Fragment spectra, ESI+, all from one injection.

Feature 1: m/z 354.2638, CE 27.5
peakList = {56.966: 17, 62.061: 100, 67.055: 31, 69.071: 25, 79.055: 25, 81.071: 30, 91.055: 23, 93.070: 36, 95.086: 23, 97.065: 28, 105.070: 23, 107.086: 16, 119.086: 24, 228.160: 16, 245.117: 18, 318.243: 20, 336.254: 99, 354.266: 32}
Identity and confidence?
Ion C20H36NO4+, likely [M+H]+ of C20H35NO4; structure open. Estimated probability 0.78.
Peaks: 354.266 precursor | 336.254 C20H34NO3+ (H2O lost) | 318.243 C20H32NO2+ (2 H2O lost) | 228.160 C12H22NO3+ (C8H14O lost) | 119.086 C9H11+ | 107.086 C8H11+ | 105.070 C8H9+ | 97.065 C6H9O+ | 95.086 C7H11+ | 93.070 C7H9+ | 91.055 C7H7+ | 81.071 C6H9+ | 79.055 C6H7+ | 69.071 C5H9+ | 67.055 C5H7+ | 62.061 C2H8NO+

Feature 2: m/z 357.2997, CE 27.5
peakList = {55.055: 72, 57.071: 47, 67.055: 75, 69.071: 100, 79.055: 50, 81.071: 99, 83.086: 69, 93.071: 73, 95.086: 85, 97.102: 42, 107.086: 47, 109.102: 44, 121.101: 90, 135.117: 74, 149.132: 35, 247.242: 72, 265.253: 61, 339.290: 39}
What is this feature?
A weak lead: MG 18:1, C21H40O4, [M+H]+. Estimated probability 0.51.
Peaks: 339.290 C21H39O3+ (H2O lost) | 265.253 C18H33O+ (C3H8O3 lost) | 247.242 C18H31+ (C3H10O4 lost) | 149.132 C11H17+ | 135.117 C10H15+ | 121.101 C9H13+ | 109.102 C8H13+ | 107.086 C8H11+ | 97.102 C7H13+ | 95.086 C7H11+ | 93.071 C7H9+ | 83.086 C6H11+ | 81.071 C6H9+ | 79.055 C6H7+ | 69.071 C5H9+ | 67.055 C5H7+ | 57.071 C4H9+ | 55.055 C4H7+

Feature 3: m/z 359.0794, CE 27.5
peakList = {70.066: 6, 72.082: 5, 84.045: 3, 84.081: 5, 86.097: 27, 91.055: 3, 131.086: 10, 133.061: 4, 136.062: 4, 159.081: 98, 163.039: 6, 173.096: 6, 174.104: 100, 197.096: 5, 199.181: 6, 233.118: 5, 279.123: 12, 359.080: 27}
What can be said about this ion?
Precursor loses SO3 to 279.123. By mass alone: 159.081 C11H11O+, 131.086 C10H11+, 86.097 C5H12N+. Ranked ion formulas (unconfirmed): C18H16ClN2O4+ 0.15.

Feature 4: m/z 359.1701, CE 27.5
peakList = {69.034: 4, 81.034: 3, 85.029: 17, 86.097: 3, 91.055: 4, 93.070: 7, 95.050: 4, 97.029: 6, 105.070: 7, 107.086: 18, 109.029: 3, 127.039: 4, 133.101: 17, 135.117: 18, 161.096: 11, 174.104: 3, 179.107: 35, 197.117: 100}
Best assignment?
Tentatively CC1(C)CC(OC2OC(CO)C(O)C(O)C2O)CC2(C)OC(=O)C=C12 or a related isomer (C17H26O8, [M+H]+). Likely class: Organooxygen compounds. Estimated probability 0.60.
Peaks: 197.117 C11H17O3+ (C6H10O5 lost) | 179.107 C11H15O2+ (C6H12O6 lost) | 161.096 C11H13O+ (C6H14O7 lost) | 135.117 C10H15+ | 133.101 C10H13+ | 127.039 C6H7O3+ | 107.086 C8H11+ | 105.070 C8H9+ | 97.029 C5H5O2+ | 93.070 C7H9+ | 91.055 C7H7+ | 85.029 C4H5O2+ | 69.034 C4H5O+
Possible structures for C17H26O8 [M+H]+ (probability): CC1(C)CC(OC2OC(CO)C(O)C(O)C2O)CC2(C)OC(=O)C=C12: 60% | other: 40%

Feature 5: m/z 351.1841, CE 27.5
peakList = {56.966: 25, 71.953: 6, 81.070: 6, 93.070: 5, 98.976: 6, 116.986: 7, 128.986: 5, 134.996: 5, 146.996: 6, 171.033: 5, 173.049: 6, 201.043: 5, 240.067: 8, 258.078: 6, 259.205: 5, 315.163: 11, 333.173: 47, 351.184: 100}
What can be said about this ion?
Precursor loses H2O to 333.173, 2 H2O to 315.163. By mass alone: 93.070 C7H9+, 81.070 C6H9+.

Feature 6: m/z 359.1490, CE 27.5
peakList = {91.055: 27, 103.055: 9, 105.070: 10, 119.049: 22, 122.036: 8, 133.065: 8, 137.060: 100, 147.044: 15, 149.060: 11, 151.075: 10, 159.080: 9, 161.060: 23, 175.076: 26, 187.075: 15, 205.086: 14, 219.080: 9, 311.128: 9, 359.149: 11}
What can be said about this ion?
[M+H-H2O]+ of C20H24O7; best candidate, uncertain: COc1cc(C(O)C(CO)Oc2ccc(C=CCO)cc2OC)ccc1O. Estimated probability 0.57.
Peaks: 359.149 precursor | 311.128 C19H19O4+ (CH4O2 lost) | 205.086 C12H13O3+ (C8H10O3 lost) | 187.075 C12H11O2+ (C8H12O4 lost) | 175.076 C11H11O2+ (C9H12O4 lost) | 161.060 C10H9O2+ (C10H14O4 lost) | 159.080 C11H11O+ | 151.075 C9H11O2+ | 149.060 C9H9O2+ | 147.044 C9H7O2+ | 137.060 C8H9O2+ | 133.065 C9H9O+ | 119.049 C8H7O+ | 105.070 C8H9+ | 103.055 C8H7+ | 91.055 C7H7+
Possible structures for C20H24O7 [M+H-H2O]+ (probability): COc1cc(C(O)C(CO)Oc2ccc(C=CCO)cc2OC)ccc1O: 57% | other: 43%

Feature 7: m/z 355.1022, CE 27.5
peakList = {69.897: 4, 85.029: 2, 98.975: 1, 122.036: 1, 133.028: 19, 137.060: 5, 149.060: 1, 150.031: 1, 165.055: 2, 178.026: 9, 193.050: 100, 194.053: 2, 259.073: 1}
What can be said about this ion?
Tentatively Scopolin, COc1cc2ccc(=O)oc2cc1OC1OC(CO)C(O)C(O)C1O or a related isomer (C16H18O9, [M+H]+). Likely class: Coumarins and derivatives. Estimated probability 0.63.
Peaks: 193.050 C10H9O4+ (C6H10O5 lost) | 137.060 C8H9O2+ | 133.028 C8H5O2+
Possible structures for C16H18O9 [M+H]+ (probability): Scopolin, COc1cc2ccc(=O)oc2cc1OC1OC(CO)C(O)C(O)C1O: 63% | Magnolioside, COc1cc2oc(=O)ccc2cc1OC1OC(CO)C(O)C(O)C1O: 5% | other: 32%

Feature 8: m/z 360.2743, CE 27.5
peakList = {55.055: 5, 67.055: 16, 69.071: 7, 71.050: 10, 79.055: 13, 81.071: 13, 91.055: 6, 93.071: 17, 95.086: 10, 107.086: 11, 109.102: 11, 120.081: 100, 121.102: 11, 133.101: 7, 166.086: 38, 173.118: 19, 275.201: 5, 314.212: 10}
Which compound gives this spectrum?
Ion formula probably C19H38NO5+. Estimated probability 0.90.
Peaks: 275.201 C18H27O2+ (CH11NO3 lost) | 173.118 C9H17O3+ (C10H21NO2 lost) | 166.086 C9H12NO2+ (C10H26O3 lost) | 133.101 C10H13+ | 121.102 C9H13+ | 109.102 C8H13+ | 107.086 C8H11+ | 95.086 C7H11+ | 93.071 C7H9+ | 91.055 C7H7+ | 81.071 C6H9+ | 79.055 C6H7+ | 71.050 C4H7O+ | 69.071 C5H9+ | 67.055 C5H7+ | 55.055 C4H7+

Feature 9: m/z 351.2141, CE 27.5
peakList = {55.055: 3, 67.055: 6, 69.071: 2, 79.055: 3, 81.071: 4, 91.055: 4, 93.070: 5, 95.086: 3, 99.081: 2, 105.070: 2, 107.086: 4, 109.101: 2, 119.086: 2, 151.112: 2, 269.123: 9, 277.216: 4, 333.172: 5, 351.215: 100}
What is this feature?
Ion formula probably C18H32NaO5+. This spectrum alone may not be enough to confirm it. Estimated probability 0.59.
Peaks: 351.215 precursor | 151.112 C10H15O+ | 119.086 C9H11+ | 109.101 C8H13+ | 107.086 C8H11+ | 105.070 C8H9+ | 99.081 C6H11O+ | 95.086 C7H11+ | 93.070 C7H9+ | 91.055 C7H7+ | 81.071 C6H9+ | 79.055 C6H7+ | 69.071 C5H9+ | 67.055 C5H7+ | 55.055 C4H7+

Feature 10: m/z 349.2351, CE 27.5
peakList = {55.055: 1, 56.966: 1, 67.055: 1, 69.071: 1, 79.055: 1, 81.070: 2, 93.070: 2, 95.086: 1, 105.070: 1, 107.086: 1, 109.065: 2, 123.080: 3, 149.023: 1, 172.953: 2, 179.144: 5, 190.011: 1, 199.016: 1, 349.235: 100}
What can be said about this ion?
By mass alone: 123.080 C8H11O+, 109.065 C7H9O+, 107.086 C8H11+, 105.070 C8H9+, 95.086 C7H11+, 93.070 C7H9+, 81.070 C6H9+, 69.071 C5H9+.

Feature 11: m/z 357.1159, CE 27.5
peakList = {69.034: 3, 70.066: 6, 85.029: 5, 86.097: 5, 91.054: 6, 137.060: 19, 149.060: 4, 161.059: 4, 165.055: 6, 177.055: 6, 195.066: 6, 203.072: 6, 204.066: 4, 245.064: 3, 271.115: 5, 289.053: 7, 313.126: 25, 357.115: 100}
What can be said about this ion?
Precursor loses CO2 to 313.126, C3H2O3 to 271.115. By mass alone: 91.054 C7H7+, 86.097 C5H12N+, 69.034 C4H5O+.

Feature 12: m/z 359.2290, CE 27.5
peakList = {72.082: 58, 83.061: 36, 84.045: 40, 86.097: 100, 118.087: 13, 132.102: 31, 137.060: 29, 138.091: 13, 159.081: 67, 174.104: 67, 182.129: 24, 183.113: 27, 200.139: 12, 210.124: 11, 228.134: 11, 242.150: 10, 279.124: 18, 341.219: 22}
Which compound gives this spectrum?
Ion formula probably C16H31N4O5+. Estimated probability 0.75.
Peaks: 341.219 C16H29N4O4+ (H2O lost) | 242.150 C11H20N3O3+ (C5H11NO2 lost) | 228.134 C10H18N3O3+ (C6H13NO2 lost) | 210.124 C10H16N3O2+ (C6H15NO3 lost) | 200.139 C9H18N3O2+ (C7H13NO3 lost) | 183.113 C9H15N2O2+ (C7H16N2O3 lost) | 182.129 C9H16N3O+ (C7H15NO4 lost) | 174.104 C12H14O+• | 159.081 C11H11O+ | 138.091 C8H12NO+ | 137.060 C8H9O2+ | 132.102 C6H14NO2+ | 118.087 C5H12NO2+ | 86.097 C5H12N+ | 84.045 C4H6NO+ | 83.061 C4H7N2+ | 72.082 C4H10N+
Possible structures for C16H30N4O5 [M+H]+ (probability): Gln-Val-Leu, CC(C)CC(NC(=O)C(NC(=O)C(N)CCC(N)=O)C(C)C)C(=O)O: 5% | Val-Gln-Ile, CCC(C)C(NC(=O)C(CCC(N)=O)NC(=O)C(N)C(C)C)C(=O)O: 4% | Gln-Ile-Val, CCC(C)C(NC(=O)C(N)CCC(N)=O)C(=O)NC(C(=O)O)C(C)C: 4% | Leu-Gln-Val, CC(C)CC(N)C(=O)NC(CCC(N)=O)C(=O)NC(C(=O)O)C(C)C: 4% | other: 83%

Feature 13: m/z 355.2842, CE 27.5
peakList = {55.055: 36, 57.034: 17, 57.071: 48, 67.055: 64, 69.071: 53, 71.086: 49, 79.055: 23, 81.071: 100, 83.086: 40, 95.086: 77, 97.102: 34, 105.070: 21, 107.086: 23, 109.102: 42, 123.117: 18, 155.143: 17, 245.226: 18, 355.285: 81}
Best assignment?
Ion C21H39O4+, likely [M+H]+ of C21H38O4; structure open. Estimated probability 0.93.
Peaks: 355.285 precursor | 245.226 C18H29+ (C3H10O4 lost) | 155.143 C10H19O+ | 123.117 C9H15+ | 109.102 C8H13+ | 107.086 C8H11+ | 105.070 C8H9+ | 97.102 C7H13+ | 95.086 C7H11+ | 83.086 C6H11+ | 81.071 C6H9+ | 79.055 C6H7+ | 71.086 C5H11+ | 69.071 C5H9+ | 67.055 C5H7+ | 57.071 C4H9+ | 57.034 C3H5O+ | 55.055 C4H7+

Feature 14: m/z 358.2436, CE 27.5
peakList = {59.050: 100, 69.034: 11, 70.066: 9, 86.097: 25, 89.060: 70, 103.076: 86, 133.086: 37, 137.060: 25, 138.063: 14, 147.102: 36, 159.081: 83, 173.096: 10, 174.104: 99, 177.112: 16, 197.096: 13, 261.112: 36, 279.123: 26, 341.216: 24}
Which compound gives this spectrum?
Ion formula probably C15H36NO8+. Estimated probability 0.74.
Peaks: 177.112 C8H17O4+ (C7H19NO4 lost) | 174.104 C12H14O+• | 173.096 C12H13O+ (C3H23NO7 lost) | 159.081 C11H11O+ (C4H25NO7 lost) | 147.102 C7H15O3+ | 137.060 C8H9O2+ | 133.086 C6H13O3+ | 103.076 C5H11O2+ | 89.060 C4H9O2+ | 69.034 C4H5O+ | 59.050 C3H7O+

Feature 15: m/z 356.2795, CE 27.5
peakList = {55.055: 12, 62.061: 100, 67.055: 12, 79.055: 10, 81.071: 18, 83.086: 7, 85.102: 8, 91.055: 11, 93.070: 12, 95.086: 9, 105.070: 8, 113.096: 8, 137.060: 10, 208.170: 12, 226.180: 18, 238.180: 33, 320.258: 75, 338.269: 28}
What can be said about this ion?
Ion C20H38NO4+, likely [M+H]+ of C20H37NO4; structure open. Likely class: Organonitrogen compounds. Estimated probability 0.85.
Peaks: 338.269 C20H36NO3+ (H2O lost) | 320.258 C20H34NO2+ (2 H2O lost) | 238.180 C14H24NO2+ (C6H14O2 lost) | 226.180 C13H24NO2+ (C7H14O2 lost) | 208.170 C13H22NO+ (C7H16O3 lost) | 137.060 C8H9O2+ | 113.096 C7H13O+ | 105.070 C8H9+ | 95.086 C7H11+ | 93.070 C7H9+ | 91.055 C7H7+ | 85.102 C6H13+ | 83.086 C6H11+ | 81.071 C6H9+ | 79.055 C6H7+ | 67.055 C5H7+ | 62.061 C2H8NO+ | 55.055 C4H7+

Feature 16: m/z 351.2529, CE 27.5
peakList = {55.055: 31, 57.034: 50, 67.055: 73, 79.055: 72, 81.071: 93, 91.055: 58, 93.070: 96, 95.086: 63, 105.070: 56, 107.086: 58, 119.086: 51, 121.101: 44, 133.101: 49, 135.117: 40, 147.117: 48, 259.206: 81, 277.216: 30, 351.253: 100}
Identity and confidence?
Ion C21H35O4+, likely [M+H]+ of C21H34O4; structure open. Estimated probability 0.93.
Peaks: 351.253 precursor | 277.216 C18H29O2+ (C3H6O2 lost) | 259.206 C18H27O+ (C3H8O3 lost) | 147.117 C11H15+ | 135.117 C10H15+ | 133.101 C10H13+ | 121.101 C9H13+ | 119.086 C9H11+ | 107.086 C8H11+ | 105.070 C8H9+ | 95.086 C7H11+ | 93.070 C7H9+ | 91.055 C7H7+ | 81.071 C6H9+ | 79.055 C6H7+ | 67.055 C5H7+ | 57.034 C3H5O+ | 55.055 C4H7+

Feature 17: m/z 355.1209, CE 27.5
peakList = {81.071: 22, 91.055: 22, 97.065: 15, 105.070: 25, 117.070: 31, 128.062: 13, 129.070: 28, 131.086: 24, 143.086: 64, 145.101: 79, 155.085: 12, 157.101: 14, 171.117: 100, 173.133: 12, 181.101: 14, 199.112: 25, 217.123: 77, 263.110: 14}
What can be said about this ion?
Ion C17H23O6S+, likely [M+H]+ of C17H22O6S; structure open. Likely class: Prenol lipids. Estimated probability 0.79.
Peaks: 263.110 C15H19O2S+ (C2H4O4 lost) | 217.123 C14H17O2+ (C3H6O4S lost) | 199.112 C14H15O+ (C3H8O5S lost) | 181.101 C14H13+ (C3H10O6S lost) | 173.133 C13H17+ (C4H6O6S lost) | 171.117 C13H15+ (C4H8O6S lost) | 157.101 C12H13+ (C5H10O6S lost) | 155.085 C12H11+ | 145.101 C11H13+ | 143.086 C11H11+ | 131.086 C10H11+ | 129.070 C10H9+ | 128.062 C10H8+• | 117.070 C9H9+ | 105.070 C8H9+ | 97.065 C6H9O+ | 91.055 C7H7+ | 81.071 C6H9+

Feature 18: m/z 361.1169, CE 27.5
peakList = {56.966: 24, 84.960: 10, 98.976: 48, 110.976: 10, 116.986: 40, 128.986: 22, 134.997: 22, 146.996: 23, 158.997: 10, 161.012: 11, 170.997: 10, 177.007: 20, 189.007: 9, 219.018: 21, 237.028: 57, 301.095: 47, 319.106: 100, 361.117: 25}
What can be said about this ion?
Likely calcium adduct ion: CaC14H25O8+. Estimated probability 0.67.

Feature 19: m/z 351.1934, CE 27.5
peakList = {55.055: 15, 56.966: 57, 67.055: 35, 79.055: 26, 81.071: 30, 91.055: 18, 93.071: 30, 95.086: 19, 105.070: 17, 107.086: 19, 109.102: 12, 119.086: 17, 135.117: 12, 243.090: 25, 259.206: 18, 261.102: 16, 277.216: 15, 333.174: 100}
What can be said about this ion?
By mass alone: 135.117 C10H15+, 119.086 C9H11+, 109.102 C8H13+, 107.086 C8H11+, 105.070 C8H9+, 95.086 C7H11+, 93.071 C7H9+, 91.055 C7H7+.

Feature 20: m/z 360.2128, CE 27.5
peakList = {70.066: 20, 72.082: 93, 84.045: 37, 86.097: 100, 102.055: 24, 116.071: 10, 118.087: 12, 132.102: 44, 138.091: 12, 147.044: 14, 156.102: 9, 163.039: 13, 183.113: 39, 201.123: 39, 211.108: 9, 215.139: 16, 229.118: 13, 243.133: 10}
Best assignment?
Tentatively Glu-Val-Leu, CC(C)CC(NC(=O)C(NC(=O)C(N)CCC(=O)O)C(C)C)C(=O)O or a related isomer (C16H29N3O6, [M+H]+). Estimated probability 0.52.
Peaks: 229.118 C10H17N2O4+ (C6H13NO2 lost) | 215.139 C10H19N2O3+ (C6H11NO3 lost) | 211.108 C10H15N2O3+ (C6H15NO3 lost) | 201.123 C9H17N2O3+ (C7H13NO3 lost) | 183.113 C9H15N2O2+ (C7H15NO4 lost) | 163.039 C9H7O3+ (C7H23N3O3 lost) | 156.102 C8H14NO2+ | 147.044 C9H7O2+ | 138.091 C8H12NO+ | 132.102 C6H14NO2+ | 118.087 C5H12NO2+ | 116.071 C5H10NO2+ | 102.055 C4H8NO2+ | 86.097 C5H12N+ | 84.045 C4H6NO+ | 72.082 C4H10N+ | 70.066 C4H8N+
Possible structures for C16H29N3O6 [M+H]+ (probability): Glu-Val-Ile, CCC(C)C(NC(=O)C(NC(=O)C(N)CCC(=O)O)C(C)C)C(=O)O: 30% | Glu-Val-Leu, CC(C)CC(NC(=O)C(NC(=O)C(N)CCC(=O)O)C(C)C)C(=O)O: 10% | other: 60%

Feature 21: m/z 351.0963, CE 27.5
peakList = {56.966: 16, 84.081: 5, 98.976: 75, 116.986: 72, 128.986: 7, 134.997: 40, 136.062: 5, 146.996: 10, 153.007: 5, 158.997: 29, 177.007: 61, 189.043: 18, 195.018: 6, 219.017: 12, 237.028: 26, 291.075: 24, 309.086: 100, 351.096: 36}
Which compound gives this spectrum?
Likely calcium adduct ion: CaC12H23O9+. Estimated probability 0.72.

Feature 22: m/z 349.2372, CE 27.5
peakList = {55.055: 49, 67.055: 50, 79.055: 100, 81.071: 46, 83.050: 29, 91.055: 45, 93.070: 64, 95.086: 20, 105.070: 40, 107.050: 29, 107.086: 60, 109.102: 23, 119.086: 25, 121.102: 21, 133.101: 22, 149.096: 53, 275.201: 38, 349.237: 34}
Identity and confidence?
A weak lead: MG 18:4;O, C21H34O5, [M+H-H2O]+. Estimated probability 0.57.
Peaks: 349.237 precursor | 275.201 C18H27O2+ (C3H6O2 lost) | 149.096 C10H13O+ | 133.101 C10H13+ | 121.102 C9H13+ | 119.086 C9H11+ | 109.102 C8H13+ | 107.086 C8H11+ | 107.050 C7H7O+ | 105.070 C8H9+ | 95.086 C7H11+ | 93.070 C7H9+ | 91.055 C7H7+ | 83.050 C5H7O+ | 81.071 C6H9+ | 79.055 C6H7+ | 67.055 C5H7+ | 55.055 C4H7+

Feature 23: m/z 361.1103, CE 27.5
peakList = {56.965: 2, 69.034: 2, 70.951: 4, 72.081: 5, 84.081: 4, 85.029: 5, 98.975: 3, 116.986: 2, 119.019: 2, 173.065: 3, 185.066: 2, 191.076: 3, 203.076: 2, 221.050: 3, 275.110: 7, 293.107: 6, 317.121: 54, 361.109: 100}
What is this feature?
Precursor loses CO2 to 317.121, C3H2O3 to 275.110. By mass alone: 85.029 C4H5O2+, 84.081 C5H10N+, 72.081 C4H10N+.

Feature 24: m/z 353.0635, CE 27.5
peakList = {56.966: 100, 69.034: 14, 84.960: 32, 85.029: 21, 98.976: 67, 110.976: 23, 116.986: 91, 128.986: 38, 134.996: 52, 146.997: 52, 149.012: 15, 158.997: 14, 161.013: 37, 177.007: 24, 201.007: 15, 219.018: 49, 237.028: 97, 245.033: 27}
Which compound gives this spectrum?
Likely calcium adduct ion: CaC10H19NO10+. Estimated probability 0.50.

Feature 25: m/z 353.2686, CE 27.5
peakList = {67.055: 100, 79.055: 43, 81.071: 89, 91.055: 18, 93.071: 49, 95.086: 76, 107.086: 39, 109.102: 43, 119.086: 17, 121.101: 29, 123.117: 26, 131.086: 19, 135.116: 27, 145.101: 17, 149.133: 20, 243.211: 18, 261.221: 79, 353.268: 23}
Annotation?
A weak lead: MG 18:3, C21H36O4, [M+H]+. Estimated probability 0.57.
Peaks: 353.268 precursor | 261.221 C18H29O+ (C3H8O3 lost) | 243.211 C18H27+ (C3H10O4 lost) | 149.133 C11H17+ | 145.101 C11H13+ | 135.116 C10H15+ | 131.086 C10H11+ | 123.117 C9H15+ | 121.101 C9H13+ | 119.086 C9H11+ | 109.102 C8H13+ | 107.086 C8H11+ | 95.086 C7H11+ | 93.071 C7H9+ | 91.055 C7H7+ | 81.071 C6H9+ | 79.055 C6H7+ | 67.055 C5H7+

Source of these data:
Study organism: Taraxacum mongolicum
Instrument: Q Exactive
Study: Reference metabolome of Taraxacum mongolicum, several tissues, redundant spectra removed
